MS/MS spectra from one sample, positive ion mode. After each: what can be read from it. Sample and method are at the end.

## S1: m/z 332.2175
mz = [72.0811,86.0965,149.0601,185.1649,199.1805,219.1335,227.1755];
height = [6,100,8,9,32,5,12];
Ion C15H30N3O5+, likely [M+H]+ of C15H29N3O5; structure open. Class: Polypeptides. RT 0.6 min.
Peaks: 227.1755 = C12H23N2O2+; 219.1335 = C9H19N2O4+; 199.1805 = C11H23N2O+; 185.1649 = C10H21N2O+; 149.0601 = C9H9O2+; 86.0965 = C5H12N+; 72.0811 = C4H10N+
Structure candidates for C15H29N3O5 [M+H]+, most likely first: Ile-Ile-Ser, CCC(C)C(N)C(=O)NC(C(=O)NC(CO)C(=O)O)C(C)CC: 9%; Ile-Leu-Ser, CCC(C)C(N)C(=O)NC(CC(C)C)C(=O)NC(CO)C(=O)O: 8%; Leu-Ile-Ser, CCC(C)C(NC(=O)C(N)CC(C)C)C(=O)NC(CO)C(=O)O: 7%; Leu-Leu-Ser, CC(C)CC(N)C(=O)NC(CC(C)C)C(=O)NC(CO)C(=O)O: 5%; something else: 71%

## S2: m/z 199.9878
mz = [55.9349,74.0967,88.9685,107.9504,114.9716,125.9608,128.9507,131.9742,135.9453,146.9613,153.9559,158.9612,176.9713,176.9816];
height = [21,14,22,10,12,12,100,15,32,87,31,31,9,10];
Likely inorganic or metal-containing ion. RT 0.6 min.

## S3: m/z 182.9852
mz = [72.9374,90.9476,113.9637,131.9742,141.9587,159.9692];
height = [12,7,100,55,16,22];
Likely inorganic or metal-containing ion. RT 0.6 min.

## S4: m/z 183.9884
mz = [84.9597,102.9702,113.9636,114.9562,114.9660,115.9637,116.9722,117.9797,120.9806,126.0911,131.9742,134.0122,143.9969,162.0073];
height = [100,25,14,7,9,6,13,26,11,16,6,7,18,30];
Likely inorganic or metal-containing ion. RT 0.8 min.

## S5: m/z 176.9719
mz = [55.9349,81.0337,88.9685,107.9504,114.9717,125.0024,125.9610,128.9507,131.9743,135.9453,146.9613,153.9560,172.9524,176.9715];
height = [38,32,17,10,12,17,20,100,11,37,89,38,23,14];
Likely inorganic or metal-containing ion. RT 0.6 min.

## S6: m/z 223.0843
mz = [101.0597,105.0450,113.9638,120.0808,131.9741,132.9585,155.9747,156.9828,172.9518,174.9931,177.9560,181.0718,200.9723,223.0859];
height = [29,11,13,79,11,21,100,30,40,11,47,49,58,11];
Tentative composition C9H16KN2O2+. Another ion of the same compound would help confirm this. Much of the strong signal is not assigned to this ion. RT 0.6 min.

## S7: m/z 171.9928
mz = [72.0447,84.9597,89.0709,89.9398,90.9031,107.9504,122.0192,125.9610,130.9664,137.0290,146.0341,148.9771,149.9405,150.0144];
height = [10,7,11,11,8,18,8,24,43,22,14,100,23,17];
Likely inorganic or metal-containing ion. RT 0.6 min.

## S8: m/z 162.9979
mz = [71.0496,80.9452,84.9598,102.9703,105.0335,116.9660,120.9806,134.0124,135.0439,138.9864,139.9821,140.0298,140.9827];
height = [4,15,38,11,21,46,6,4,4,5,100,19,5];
Likely inorganic or metal-containing ion. A better scan would help confirm this. RT 0.7 min.

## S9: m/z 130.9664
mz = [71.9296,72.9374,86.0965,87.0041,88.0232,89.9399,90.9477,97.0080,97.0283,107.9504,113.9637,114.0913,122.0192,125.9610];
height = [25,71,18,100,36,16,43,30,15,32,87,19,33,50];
Probably not a sample metabolite as such: iron adduct ion, FeC2H5NO2+. RT 0.6 min.

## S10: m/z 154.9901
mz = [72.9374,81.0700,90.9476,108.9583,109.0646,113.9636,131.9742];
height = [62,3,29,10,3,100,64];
Likely inorganic or metal-containing ion. RT 0.8 min.

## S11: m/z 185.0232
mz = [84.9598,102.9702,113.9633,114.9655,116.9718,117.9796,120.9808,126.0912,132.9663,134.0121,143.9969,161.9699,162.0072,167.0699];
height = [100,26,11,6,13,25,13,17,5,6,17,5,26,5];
Likely inorganic or metal-containing ion. RT 0.8 min.

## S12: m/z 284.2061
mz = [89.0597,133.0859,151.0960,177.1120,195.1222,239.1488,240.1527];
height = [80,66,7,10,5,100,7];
[M+NH4]+ of C12H26O6; best candidate, uncertain: 3,6,9,12,15-Pentaoxaheptadecan-1-ol, CCOCCOCCOCCOCCOCCO. Class: Organooxygen compounds. RT 0.7 min.
Peaks: 239.1488 = C10H23O6+ loss of C2H7N; 195.1222 = C8H19O5+ loss of C4H11NO; 151.0960 = C6H15O4+; 133.0859 = C6H13O3+; 89.0597 = C4H9O2+
Structure candidates for C12H26O6 [M+NH4]+, most likely first: 3,6,9,12,15-Pentaoxaheptadecan-1-ol, CCOCCOCCOCCOCCOCCO: 55%; something else: 45%

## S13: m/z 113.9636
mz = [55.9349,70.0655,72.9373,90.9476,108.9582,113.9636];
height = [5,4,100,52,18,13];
Probably not a sample metabolite as such: iron adduct ion, FeC2H4NO+. RT 1.0 min.

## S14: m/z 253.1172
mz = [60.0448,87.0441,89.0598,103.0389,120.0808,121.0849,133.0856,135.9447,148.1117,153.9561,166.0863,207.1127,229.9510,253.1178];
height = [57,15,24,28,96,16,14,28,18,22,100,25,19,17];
[M+H]+ of C12H16N2O4; probably Ser-phe, NC(CO)C(=O)NC(Cc1ccccc1)C(=O)O or a near isomer. Class: Carboxylic acids and derivatives. RT 0.7 min.
Peaks: 253.1178 = C12H17N2O4+ precursor; 207.1127 = C11H15N2O2+ loss of CH2O2; 166.0863 = C9H12NO2+ loss of C3H5NO2; 148.1117 = C10H14N+; 133.0856 = C6H13O3+; 120.0808 = C8H10N+; 103.0389 = C4H7O3+; 89.0598 = C4H9O2+; 87.0441 = C4H7O2+; 60.0448 = C2H6NO+
Structure candidates for C12H16N2O4 [M+H]+, most likely first: Ser-phe, NC(CO)C(=O)NC(Cc1ccccc1)C(=O)O: 76%; something else: 24%

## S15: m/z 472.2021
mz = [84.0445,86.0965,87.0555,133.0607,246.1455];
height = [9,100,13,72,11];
Tentative composition C19H30N5O9+. RT 0.9 min.
Peaks: 246.1455 = C10H20N3O4+; 133.0607 = C4H9N2O3+; 87.0555 = C3H7N2O+; 86.0965 = C5H12N+; 84.0445 = C4H6NO+
Structure candidates for C19H29N5O9 [M+H]+, most likely first: CC(C)CC(NC(=O)C(CC(=O)O)NC(=O)C1CCC(=O)N1)C(=O)NC(CC(N)=O)C(=O)O (in silico): 15%; something else: 85%

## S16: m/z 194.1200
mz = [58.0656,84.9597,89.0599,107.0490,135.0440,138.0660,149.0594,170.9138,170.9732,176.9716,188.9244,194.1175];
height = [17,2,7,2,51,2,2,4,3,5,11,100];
Ion C11H16NO2+, likely [M+H]+ of C11H15NO2; structure open. RT 0.6 min.
Peaks: 194.1175 = C11H16NO2+ precursor; 135.0440 = C8H7O2+ loss of C3H9N; 58.0656 = C3H8N+
Structure candidates for C11H15NO2 [M+H]+, most likely first: Butyl 4-aminobenzoate, CCCCOC(=O)c1ccc(N)cc1: 20%; pentyl pyridine-4-carboxylate, CCCCCOC(=O)c1ccncc1: 4%; something else: 76%

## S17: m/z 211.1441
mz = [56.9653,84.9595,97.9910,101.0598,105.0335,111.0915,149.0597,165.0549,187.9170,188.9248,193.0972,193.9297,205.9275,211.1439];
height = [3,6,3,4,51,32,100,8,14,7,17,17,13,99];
Tentative composition C11H19N2O2+. RT 0.9 min.

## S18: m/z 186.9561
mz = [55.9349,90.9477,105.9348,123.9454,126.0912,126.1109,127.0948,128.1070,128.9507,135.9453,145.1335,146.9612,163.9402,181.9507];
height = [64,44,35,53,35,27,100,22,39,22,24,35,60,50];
Likely inorganic or metal-containing ion. RT 0.7 min.

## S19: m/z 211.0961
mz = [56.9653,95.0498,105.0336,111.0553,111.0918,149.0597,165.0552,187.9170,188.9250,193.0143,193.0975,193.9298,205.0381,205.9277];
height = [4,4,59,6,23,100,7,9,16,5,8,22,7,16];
Ion C11H15O4+, likely [M+H]+ of C11H14O4; structure open. A better scan would help confirm this. RT 0.8 min.
Peaks: 165.0552 = C9H9O3+ loss of C2H6O; 149.0597 = C9H9O2+ loss of C2H6O2; 105.0336 = C7H5O+
Structure candidates for C11H14O4 [M+H]+, most likely first: 2-(2-Hydroxyethoxy)ethyl benzoate, O=C(OCCOCCO)c1ccccc1: 25%; 5-34DiHydroxyPhenylValeric acid, O=C(O)CCCCc1ccc(O)c(O)c1: 3%; something else: 72%

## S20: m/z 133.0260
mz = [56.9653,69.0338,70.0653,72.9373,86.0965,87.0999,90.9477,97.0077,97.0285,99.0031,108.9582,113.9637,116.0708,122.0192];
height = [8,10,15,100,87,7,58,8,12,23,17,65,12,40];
Low-mass fragments fit 97.0285 C5H5O2+, 69.0338 C4H5O+. RT 0.6 min.

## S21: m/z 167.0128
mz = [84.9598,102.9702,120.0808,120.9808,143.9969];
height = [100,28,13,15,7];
Probably not a sample metabolite as such: calcium adduct ion, CaC5H7N2O2+. RT 0.6 min.

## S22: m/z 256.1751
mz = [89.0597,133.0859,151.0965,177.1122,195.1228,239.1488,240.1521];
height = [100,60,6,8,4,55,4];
[M+NH4]+ of C10H22O6; probably pentaethylene glycol, OCCOCCOCCOCCOCCO or a near isomer. Class: Organooxygen compounds. RT 0.7 min.
Peaks: 239.1488 = C10H23O6+ loss of NH3; 195.1228 = C8H19O5+ loss of C2H7NO; 177.1122 = C8H17O4+ loss of C2H9NO2; 151.0965 = C6H15O4+; 133.0859 = C6H13O3+; 89.0597 = C4H9O2+
Structure candidates for C10H22O6 [M+NH4]+, most likely first: pentaethylene glycol, OCCOCCOCCOCCOCCO: 46%; something else: 54%

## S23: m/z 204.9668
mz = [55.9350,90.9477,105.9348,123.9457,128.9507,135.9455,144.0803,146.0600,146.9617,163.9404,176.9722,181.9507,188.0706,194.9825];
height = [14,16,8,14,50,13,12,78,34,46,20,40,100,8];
Likely inorganic or metal-containing ion. RT 1.0 min.

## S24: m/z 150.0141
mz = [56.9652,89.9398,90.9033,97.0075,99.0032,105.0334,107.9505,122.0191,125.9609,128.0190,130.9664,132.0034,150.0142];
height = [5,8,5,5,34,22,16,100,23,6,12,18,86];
Precursor loses H2O to 132.0034, CO to 122.0191. RT 1.1 min.

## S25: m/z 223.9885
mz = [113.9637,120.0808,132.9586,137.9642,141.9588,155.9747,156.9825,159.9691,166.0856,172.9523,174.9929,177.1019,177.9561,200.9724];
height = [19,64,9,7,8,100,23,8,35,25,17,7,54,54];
Likely inorganic or metal-containing ion. RT 0.9 min.

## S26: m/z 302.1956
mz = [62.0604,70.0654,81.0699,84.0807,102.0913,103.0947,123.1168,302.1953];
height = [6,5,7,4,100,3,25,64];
[M+H]+ of C15H27NO5; best candidate, uncertain: CC1(C)CC(OC(=O)CCC(=O)O)CC(C)(C)N1CCO. RT 0.6 min.
Peaks: 302.1953 = C15H28NO5+ precursor; 123.1168 = C9H15+; 102.0913 = C5H12NO+; 81.0699 = C6H9+; 70.0654 = C4H8N+; 62.0604 = C2H8NO+
Structure candidates for C15H27NO5 [M+H]+, most likely first: CC1(C)CC(OC(=O)CCC(=O)O)CC(C)(C)N1CCO: 65%; CC1(C)CC(O)CC(C)(C)N1CCOC(=O)CCC(=O)O: 5%; CCON1C(C)(C)CC(OC(=O)CCC(=O)O)CC1(C)C: 4%; CC(O)N1C(C)(C)CC(OC(=O)CCC(=O)O)CC1(C)C: 3%; something else: 23%

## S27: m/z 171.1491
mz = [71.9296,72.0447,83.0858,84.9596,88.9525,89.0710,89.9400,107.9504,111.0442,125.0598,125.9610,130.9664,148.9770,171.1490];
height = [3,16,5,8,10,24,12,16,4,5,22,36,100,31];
Tentative composition C9H19N2O+. Much of the strong signal is not assigned to this ion. RT 0.8 min.

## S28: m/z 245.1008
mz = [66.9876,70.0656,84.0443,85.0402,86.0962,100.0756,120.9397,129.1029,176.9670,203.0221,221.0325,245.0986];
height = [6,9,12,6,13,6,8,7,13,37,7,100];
Low-mass fragments fit 100.0756 C5H10NO+, 86.0962 C5H12N+, 85.0402 C3H5N2O+, 84.0443 C4H6NO+, 70.0656 C4H8N+. Often a marker: 86.0962 (leucine or isoleucine immonium), 84.0443 (glutamate or glutamine fragment), 70.0656 (proline immonium); isomers are possible. RT 0.7 min.

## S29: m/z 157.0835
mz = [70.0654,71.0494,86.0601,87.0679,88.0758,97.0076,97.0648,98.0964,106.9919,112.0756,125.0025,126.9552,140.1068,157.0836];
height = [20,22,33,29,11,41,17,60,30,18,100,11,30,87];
Low-mass fragments fit 112.0756 C6H10NO+, 88.0758 C4H10NO+, 86.0601 C4H8NO+. RT 0.7 min.

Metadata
Organism: Homo sapiens
Instrument: Q Exactive
Preparation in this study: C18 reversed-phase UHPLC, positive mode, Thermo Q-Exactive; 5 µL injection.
Run details: time: 10:00; method: C18 reversed-phase, positive mode, Q Exactive
Study: SEED - - part 1 Jan 2018
Repository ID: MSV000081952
